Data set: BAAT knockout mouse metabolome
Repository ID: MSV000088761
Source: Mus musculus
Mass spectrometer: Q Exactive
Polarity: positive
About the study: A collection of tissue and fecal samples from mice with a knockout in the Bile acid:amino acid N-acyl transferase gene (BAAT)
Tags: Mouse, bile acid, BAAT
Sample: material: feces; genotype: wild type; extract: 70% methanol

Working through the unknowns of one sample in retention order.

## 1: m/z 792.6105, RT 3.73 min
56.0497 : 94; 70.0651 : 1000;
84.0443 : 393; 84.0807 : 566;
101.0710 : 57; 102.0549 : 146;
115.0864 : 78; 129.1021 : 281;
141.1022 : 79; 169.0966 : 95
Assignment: Fragments with one fitting formula: 169.0966 C8H13N2O2+, 141.1022 C7H13N2O+, 129.1021 C6H13N2O+, 115.0864 C5H11N2O+, 102.0549 C4H8NO2+, 101.0710 C4H9N2O+, 84.0807 C5H10N+, 84.0443 C4H6NO+, 70.0651 C4H8N+, 56.0497 C3H6N+.

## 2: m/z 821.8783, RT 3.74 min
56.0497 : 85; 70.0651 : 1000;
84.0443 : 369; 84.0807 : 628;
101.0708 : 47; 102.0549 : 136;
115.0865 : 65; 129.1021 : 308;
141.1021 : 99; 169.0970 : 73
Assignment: Fragments with one fitting formula: 169.0970 C8H13N2O2+, 141.1021 C7H13N2O+, 129.1021 C6H13N2O+, 115.0865 C5H11N2O+, 102.0549 C4H8NO2+, 84.0807 C5H10N+, 84.0443 C4H6NO+, 70.0651 C4H8N+, 56.0497 C3H6N+.

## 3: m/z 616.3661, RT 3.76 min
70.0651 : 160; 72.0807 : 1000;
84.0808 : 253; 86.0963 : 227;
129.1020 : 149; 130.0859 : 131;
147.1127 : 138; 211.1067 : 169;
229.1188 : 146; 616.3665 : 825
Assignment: Ion formula probably C27H50N7O9+. Another ion of the same compound would help confirm this.
Peaks: 616.3665 C27H50N7O9+ precursor | 211.1067 C10H15N2O3+ | 147.1127 C6H15N2O2+ | 130.0859 C6H12NO2+ | 129.1020 C6H13N2O+ | 86.0963 C5H12N+ | 84.0808 C5H10N+ | 72.0807 C4H10N+ | 70.0651 C4H8N+

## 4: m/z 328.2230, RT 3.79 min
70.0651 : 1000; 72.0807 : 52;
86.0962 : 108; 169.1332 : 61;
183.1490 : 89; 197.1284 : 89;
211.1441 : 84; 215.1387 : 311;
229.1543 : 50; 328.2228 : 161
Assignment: [M+H]+ of C16H29N3O4; a weak lead is CCC(C)C(NC(=O)C1CCCN1C(=O)C(N)C(C)C)C(=O)O or something close to it.
Chance of each structure for C16H29N3O4 [M+H]+: Ile-Pro-Val, CCC(C)C(N)C(=O)N1CCCC1C(=O)NC(C(=O)O)C(C)C (0.28) | Leu-Pro-Val, CC(C)CC(N)C(=O)N1CCCC1C(=O)NC(C(=O)O)C(C)C (0.10) | CCC(C)C(NC(=O)C1CCCN1C(=O)C(N)C(C)C)C(=O)O (0.03) | other (0.59)
Peaks: 328.2228 C16H30N3O4+ precursor | 229.1543 C11H21N2O3+ loss of C5H9NO | 215.1387 C10H19N2O3+ loss of C6H11NO | 211.1441 C11H19N2O2+ loss of C5H11NO2 | 197.1284 C10H17N2O2+ loss of C6H13NO2 | 183.1490 C10H19N2O+ loss of C6H11NO3 | 169.1332 C9H17N2O+ loss of C7H13NO3 | 86.0962 C5H12N+ | 72.0807 C4H10N+ | 70.0651 C4H8N+

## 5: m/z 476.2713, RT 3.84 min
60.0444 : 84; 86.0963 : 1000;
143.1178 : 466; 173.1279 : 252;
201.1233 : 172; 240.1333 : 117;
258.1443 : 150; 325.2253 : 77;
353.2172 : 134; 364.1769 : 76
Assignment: Likely formula C20H37N5O8 ([M+H]+, ion C20H38N5O8+).
Peaks: 258.1443 C11H20N3O4+ | 240.1333 C11H18N3O3+ | 201.1233 C9H17N2O3+ | 173.1279 C8H17N2O2+ | 143.1178 C7H15N2O+ | 86.0963 C5H12N+ | 60.0444 C2H6NO+

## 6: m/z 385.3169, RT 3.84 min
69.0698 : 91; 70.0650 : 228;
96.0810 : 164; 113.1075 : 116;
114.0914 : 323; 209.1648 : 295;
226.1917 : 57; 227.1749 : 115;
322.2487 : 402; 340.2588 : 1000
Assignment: Precursor loses C2H7N to 340.2588. Candidate ion formulas, none certain: C20H41N4O3+ (92% of fragment height). If right, neutral C20H40N4O3, [M+H]+. If C20H41N4O3+: assigned ions: 340.2588 C18H34N3O3+, 322.2487 C18H32N3O2+, 227.1749 C12H23N2O2+, 226.1917 C12H24N3O+, 209.1648 C12H21N2O+, 114.0914 C6H12NO+, 113.1075 C6H13N2+, 96.0810 C6H10N+, 70.0650 C4H8N+, 69.0698 C5H9+.

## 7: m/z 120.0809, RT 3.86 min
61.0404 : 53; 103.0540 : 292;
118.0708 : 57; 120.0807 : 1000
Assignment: Ion formula probably C8H10N+.
Peaks: 120.0807 C8H10N+ precursor | 103.0540 C8H7+ loss of NH3

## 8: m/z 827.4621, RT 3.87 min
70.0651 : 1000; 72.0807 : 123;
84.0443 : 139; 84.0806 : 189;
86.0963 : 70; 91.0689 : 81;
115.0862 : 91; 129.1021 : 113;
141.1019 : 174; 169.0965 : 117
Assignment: Ion formula probably C36H63N10O12+.
Peaks: 169.0965 C8H13N2O2+ | 141.1019 C7H13N2O+ | 129.1021 C6H13N2O+ | 115.0862 C5H11N2O+ | 86.0963 C5H12N+ | 84.0806 C5H10N+ | 84.0443 C4H6NO+ | 72.0807 C4H10N+ | 70.0651 C4H8N+
